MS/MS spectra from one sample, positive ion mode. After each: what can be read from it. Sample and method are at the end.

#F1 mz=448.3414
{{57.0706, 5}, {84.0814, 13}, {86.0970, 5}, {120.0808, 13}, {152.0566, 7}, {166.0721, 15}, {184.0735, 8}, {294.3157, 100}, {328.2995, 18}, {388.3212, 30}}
Main product ions: 388.3212 C25H42NO2+, 328.2995 C23H38N+, 294.3157 C20H40N+, 120.0808 C8H10N+. Tentative composition C27H46NO4+. It comes off at 18.5 min.

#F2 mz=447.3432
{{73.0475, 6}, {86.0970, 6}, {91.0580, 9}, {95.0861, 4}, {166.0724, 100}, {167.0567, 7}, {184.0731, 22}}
By mass alone: 167.0567 C6H7N4O2+, 86.0970 C5H12N+. It comes off at 18.5 min.

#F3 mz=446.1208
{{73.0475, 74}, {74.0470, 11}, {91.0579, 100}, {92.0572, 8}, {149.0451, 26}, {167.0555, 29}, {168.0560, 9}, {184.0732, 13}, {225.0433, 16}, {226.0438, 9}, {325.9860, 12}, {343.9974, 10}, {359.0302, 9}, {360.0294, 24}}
Likely siloxane background ion. It comes off at 18.8 min.

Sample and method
Organism: Caenorhabditis elegans
Mass spectrometer: Q Exactive HF
Genotype: wild type (N2)
Method: MS2 acquisition: prm
Material: worm body (endo-metabolome)
Project: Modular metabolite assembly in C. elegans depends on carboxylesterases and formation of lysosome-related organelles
